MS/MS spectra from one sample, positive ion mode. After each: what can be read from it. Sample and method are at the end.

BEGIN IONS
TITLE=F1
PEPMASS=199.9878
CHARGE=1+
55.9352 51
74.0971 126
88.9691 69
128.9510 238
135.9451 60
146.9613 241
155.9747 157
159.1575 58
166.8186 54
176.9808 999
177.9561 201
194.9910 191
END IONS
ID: Likely inorganic or metal-containing ion. tR 5 s.

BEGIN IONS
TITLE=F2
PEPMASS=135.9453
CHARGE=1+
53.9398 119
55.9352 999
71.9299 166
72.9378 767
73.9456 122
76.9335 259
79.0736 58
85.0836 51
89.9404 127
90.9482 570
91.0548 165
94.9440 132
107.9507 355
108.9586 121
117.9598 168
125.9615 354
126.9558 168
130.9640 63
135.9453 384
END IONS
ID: Likely inorganic or metal-containing ion. tR 5 s.

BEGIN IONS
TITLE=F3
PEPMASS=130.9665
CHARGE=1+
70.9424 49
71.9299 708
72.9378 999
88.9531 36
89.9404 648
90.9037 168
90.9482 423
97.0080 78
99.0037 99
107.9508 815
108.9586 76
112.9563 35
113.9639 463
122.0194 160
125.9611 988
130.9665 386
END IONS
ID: Likely inorganic or metal-containing ion. tR 33 s.

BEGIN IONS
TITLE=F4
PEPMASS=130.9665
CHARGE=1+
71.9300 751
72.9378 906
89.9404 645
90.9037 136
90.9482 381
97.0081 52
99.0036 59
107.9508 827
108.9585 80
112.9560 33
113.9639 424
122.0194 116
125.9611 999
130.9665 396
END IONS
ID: Likely inorganic or metal-containing ion. tR 3 s.

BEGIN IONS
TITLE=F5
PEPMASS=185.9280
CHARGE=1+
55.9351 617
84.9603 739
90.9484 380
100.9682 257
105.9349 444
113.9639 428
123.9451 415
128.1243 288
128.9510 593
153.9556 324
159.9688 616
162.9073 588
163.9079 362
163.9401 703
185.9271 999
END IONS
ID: Likely inorganic or metal-containing ion. tR 15 s.

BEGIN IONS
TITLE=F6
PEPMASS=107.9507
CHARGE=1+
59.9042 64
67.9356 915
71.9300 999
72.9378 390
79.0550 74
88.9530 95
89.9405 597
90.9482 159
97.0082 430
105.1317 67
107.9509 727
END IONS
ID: Likely inorganic or metal-containing ion. tR 19 s.

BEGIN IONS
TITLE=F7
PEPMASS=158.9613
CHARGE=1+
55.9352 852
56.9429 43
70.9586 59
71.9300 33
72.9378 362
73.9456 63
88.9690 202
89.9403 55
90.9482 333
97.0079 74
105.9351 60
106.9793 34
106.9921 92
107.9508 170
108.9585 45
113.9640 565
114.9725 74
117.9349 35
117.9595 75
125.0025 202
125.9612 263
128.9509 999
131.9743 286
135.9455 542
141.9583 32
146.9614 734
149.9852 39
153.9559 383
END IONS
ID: Likely inorganic or metal-containing ion. tR 33 s.

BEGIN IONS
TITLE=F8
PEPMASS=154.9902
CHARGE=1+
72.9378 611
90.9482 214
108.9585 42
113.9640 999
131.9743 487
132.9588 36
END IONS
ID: Likely inorganic or metal-containing ion. tR 5 s.

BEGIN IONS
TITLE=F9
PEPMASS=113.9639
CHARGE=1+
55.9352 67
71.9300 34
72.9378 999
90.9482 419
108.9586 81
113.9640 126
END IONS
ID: Likely inorganic or metal-containing ion. tR 3 s.

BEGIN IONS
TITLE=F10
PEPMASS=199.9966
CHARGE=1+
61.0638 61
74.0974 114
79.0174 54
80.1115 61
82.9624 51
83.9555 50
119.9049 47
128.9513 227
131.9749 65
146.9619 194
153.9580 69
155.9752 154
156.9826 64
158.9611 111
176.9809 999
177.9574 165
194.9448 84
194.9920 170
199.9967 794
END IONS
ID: Likely inorganic or metal-containing ion. tR 7 s.

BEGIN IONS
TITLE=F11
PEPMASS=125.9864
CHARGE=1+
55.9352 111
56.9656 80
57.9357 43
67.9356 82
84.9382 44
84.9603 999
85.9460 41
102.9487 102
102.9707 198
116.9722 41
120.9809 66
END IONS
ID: Likely inorganic or metal-containing ion. tR 3 s.

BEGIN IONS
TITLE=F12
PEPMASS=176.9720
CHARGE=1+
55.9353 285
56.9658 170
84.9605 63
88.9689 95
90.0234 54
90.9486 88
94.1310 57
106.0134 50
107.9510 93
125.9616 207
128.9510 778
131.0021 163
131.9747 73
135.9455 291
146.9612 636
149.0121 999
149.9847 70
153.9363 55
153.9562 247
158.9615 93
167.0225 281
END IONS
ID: Likely inorganic or metal-containing ion. tR 4 s.

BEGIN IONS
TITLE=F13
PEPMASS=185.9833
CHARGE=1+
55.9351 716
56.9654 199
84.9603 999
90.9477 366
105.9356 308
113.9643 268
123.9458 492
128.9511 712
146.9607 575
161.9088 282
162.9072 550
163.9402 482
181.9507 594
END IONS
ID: Likely inorganic or metal-containing ion. tR 15 s.

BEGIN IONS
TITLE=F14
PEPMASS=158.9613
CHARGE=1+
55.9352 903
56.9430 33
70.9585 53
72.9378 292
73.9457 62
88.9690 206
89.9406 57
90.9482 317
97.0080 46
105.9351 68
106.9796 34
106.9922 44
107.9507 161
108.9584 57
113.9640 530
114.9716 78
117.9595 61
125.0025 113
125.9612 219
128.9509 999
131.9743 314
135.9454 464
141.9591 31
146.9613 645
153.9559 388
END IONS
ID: Likely inorganic or metal-containing ion. tR 3 s.

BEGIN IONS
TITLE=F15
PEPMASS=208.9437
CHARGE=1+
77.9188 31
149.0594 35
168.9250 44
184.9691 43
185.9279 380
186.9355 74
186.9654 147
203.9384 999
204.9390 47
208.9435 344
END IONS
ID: Likely inorganic or metal-containing ion. tR 6 s.

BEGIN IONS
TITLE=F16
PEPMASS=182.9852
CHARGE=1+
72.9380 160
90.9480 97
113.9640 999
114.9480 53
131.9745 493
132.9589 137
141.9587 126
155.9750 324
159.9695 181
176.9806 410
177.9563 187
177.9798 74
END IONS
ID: Likely inorganic or metal-containing ion. tR 33 s.

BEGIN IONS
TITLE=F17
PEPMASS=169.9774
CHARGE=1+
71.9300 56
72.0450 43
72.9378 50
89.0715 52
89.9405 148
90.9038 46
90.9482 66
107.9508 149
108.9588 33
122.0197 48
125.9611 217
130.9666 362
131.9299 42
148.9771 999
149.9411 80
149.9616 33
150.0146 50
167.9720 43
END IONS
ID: Likely inorganic or metal-containing ion. tR 3 s.

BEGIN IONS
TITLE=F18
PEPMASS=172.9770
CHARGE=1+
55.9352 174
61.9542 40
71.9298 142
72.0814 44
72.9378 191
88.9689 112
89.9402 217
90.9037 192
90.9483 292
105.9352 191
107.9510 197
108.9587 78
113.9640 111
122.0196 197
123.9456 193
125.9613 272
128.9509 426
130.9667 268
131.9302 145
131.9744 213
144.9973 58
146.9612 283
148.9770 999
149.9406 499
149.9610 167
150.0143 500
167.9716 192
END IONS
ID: Likely inorganic or metal-containing ion. tR 17 s.

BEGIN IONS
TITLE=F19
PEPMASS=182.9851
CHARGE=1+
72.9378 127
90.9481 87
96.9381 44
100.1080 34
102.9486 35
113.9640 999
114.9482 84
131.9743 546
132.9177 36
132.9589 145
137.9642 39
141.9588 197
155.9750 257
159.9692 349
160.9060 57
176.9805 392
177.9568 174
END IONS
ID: Likely inorganic or metal-containing ion. tR 3 s.

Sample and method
Acquired on: Q Exactive
This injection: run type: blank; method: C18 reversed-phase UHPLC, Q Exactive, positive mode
Dataset: Lab Serum Samples - No Phree Kit 020520
MassIVE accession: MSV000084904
